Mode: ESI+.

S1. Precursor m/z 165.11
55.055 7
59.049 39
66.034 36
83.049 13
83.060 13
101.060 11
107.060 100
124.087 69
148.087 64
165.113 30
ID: Low-mass fragments fit 83.060 C4H7N2+. No confident formula. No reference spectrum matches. RT = 493 s

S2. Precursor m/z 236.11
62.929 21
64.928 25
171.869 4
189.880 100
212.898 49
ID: Reads as inorganic or metal-containing ion. RT = 495 s

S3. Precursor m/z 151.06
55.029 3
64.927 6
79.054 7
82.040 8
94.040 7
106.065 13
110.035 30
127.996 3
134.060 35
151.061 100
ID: Low-mass fragments fit 110.035 C4H4N3O+, 94.040 C4H4N3+, 82.040 C3H4N3+, 55.029 C2H3N2+. No confident formula. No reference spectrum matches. RT = 491 s

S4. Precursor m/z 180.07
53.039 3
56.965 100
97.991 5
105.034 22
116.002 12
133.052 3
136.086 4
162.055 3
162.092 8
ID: Likely calcium adduct ion: CaC8H14NO+. RT = 489 s

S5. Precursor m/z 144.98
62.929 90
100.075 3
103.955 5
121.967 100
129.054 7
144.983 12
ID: Reads as inorganic or metal-containing ion. RT = 486 s

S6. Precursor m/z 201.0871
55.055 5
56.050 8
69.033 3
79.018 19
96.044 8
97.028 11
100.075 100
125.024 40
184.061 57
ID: Low-mass fragments fit 100.075 C5H10NO+, 97.028 C5H5O2+, 96.044 C5H6NO+, 79.018 C5H3O+, 56.050 C3H6N+. No confident formula. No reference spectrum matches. RT = 490 s

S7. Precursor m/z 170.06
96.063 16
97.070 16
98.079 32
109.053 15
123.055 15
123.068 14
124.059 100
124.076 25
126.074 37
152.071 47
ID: No confident formula. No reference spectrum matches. RT = 494 s

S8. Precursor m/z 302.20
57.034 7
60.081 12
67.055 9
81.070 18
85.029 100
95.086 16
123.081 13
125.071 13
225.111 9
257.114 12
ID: Low-mass fragments fit 125.071 C6H9N2O+, 123.081 C8H11O+, 95.086 C7H11+, 85.029 C4H5O2+, 81.070 C6H9+. No confident formula. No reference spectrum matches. RT = 497 s

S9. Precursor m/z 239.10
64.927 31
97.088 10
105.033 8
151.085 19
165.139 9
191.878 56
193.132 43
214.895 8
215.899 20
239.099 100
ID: No confident formula. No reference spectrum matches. RT = 492 s

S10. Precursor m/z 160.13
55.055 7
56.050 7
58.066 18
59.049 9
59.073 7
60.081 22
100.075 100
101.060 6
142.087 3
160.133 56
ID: Low-mass fragments fit 100.075 C5H10NO+. No confident formula. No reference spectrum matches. RT = 496 s

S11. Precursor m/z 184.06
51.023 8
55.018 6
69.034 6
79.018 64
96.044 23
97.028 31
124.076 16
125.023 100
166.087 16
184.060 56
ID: Low-mass fragments fit 124.076 C7H10NO+, 97.028 C5H5O2+, 96.044 C5H6NO+, 79.018 C5H3O+, 51.023 C4H3+. No confident formula. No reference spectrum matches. RT = 488 s

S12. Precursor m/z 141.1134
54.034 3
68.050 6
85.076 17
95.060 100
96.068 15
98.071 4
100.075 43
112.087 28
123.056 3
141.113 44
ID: Low-mass fragments fit 112.087 C5H10N3+, 100.075 C5H10NO+, 95.060 C5H7N2+, 85.076 C4H9N2+, 68.050 C4H6N+. No confident formula. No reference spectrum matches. RT = 488 s

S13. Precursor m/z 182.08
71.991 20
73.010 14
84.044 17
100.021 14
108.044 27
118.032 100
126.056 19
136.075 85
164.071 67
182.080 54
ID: Low-mass fragments fit 136.075 C8H10NO+, 108.044 C6H6NO+, 84.044 C4H6NO+. No confident formula. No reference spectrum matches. RT = 493 s

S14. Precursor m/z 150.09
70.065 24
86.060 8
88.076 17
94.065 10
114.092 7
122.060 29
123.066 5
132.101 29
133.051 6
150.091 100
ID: Low-mass fragments fit 122.060 C7H8NO+, 94.065 C6H8N+, 88.076 C4H10NO+, 86.060 C4H8NO+, 70.065 C4H8N+. No confident formula. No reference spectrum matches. RT = 487 s

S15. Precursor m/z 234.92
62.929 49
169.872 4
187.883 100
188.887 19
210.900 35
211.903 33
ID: Reads as inorganic or metal-containing ion. RT = 493 s

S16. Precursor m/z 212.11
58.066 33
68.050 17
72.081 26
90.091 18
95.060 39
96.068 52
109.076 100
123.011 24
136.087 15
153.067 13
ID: Low-mass fragments fit 136.087 C7H10N3+, 72.081 C4H10N+, 68.050 C4H6N+, 58.066 C3H8N+. No confident formula. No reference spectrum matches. RT = 494 s

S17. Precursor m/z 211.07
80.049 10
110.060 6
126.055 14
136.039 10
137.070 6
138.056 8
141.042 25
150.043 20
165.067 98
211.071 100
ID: Low-mass fragments fit 126.055 C6H8NO2+, 110.060 C6H8NO+, 80.049 C5H6N+. No confident formula. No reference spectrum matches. RT = 494 s

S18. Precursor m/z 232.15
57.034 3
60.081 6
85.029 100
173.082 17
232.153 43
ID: Low-mass fragments fit 60.081 C3H10N+. No confident formula. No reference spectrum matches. RT = 488 s

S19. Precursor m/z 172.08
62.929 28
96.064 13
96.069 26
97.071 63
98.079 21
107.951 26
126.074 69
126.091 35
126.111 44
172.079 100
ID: Ion formula C7H11N2O3+; adduct and structure open. What was isolated is the M+1 isotope of that ion. RT = 487 s

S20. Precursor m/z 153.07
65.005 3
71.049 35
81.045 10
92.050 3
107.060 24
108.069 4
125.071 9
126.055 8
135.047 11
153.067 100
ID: No confident formula. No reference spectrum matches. RT = 491 s

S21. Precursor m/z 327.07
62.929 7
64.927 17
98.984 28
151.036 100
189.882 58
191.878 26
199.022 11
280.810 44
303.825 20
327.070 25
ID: Reads as inorganic or metal-containing ion. RT = 492 s

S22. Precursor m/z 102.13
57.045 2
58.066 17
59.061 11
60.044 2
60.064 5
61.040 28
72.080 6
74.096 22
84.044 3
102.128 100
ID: Low-mass fragments fit 58.066 C3H8N+. No confident formula. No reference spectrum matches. RT = 489 s

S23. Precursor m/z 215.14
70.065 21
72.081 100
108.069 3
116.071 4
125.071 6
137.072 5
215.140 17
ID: Low-mass fragments fit 125.071 C6H9N2O+, 72.081 C4H10N+, 70.065 C4H8N+. No confident formula. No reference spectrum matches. RT = 496 s

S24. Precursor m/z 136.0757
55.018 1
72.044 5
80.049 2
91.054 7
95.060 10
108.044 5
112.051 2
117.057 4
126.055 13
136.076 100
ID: Low-mass fragments fit 108.044 C6H6NO+, 95.060 C5H7N2+, 91.054 C7H7+, 80.049 C5H6N+, 55.018 C3H3O+. No confident formula. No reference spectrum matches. RT = 496 s

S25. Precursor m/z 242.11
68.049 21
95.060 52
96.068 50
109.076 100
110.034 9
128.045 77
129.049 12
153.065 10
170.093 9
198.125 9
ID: Low-mass fragments fit 68.049 C4H6N+. No confident formula. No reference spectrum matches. RT = 485 s

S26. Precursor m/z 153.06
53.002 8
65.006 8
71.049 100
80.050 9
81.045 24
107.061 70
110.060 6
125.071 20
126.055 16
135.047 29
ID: Low-mass fragments fit 80.050 C5H6N+. No confident formula. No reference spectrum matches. RT = 493 s

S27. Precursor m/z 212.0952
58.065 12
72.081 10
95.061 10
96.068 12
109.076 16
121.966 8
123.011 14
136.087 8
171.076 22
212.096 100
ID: Low-mass fragments fit 136.087 C7H10N3+, 109.076 C6H9N2+, 95.061 C5H7N2+, 72.081 C4H10N+, 58.065 C3H8N+. No confident formula. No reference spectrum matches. RT = 497 s

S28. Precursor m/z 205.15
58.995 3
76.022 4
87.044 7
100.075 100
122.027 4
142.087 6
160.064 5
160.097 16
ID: No confident formula. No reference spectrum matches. RT = 486 s

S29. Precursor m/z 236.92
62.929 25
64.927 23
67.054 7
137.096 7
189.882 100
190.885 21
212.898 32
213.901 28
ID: Reads as inorganic or metal-containing ion. RT = 497 s

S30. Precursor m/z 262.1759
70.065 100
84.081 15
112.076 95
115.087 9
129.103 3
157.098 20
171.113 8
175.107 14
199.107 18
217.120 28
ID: Low-mass fragments fit 157.098 C7H13N2O2+, 115.087 C5H11N2O+, 112.076 C6H10NO+, 84.081 C5H10N+, 70.065 C4H8N+. No confident formula. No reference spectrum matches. RT = 486 s

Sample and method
Sample origin: Homo sapiens
Mass spectrometer: Q Exactive
Clinical group: resistant hypertension patients
Extract: chloroform/methanol/water (1:3:1)
Material: urine
Smoking: ExSmoker
Method: pHILIC, Q Exactive, positive mode MS/MS
Dataset: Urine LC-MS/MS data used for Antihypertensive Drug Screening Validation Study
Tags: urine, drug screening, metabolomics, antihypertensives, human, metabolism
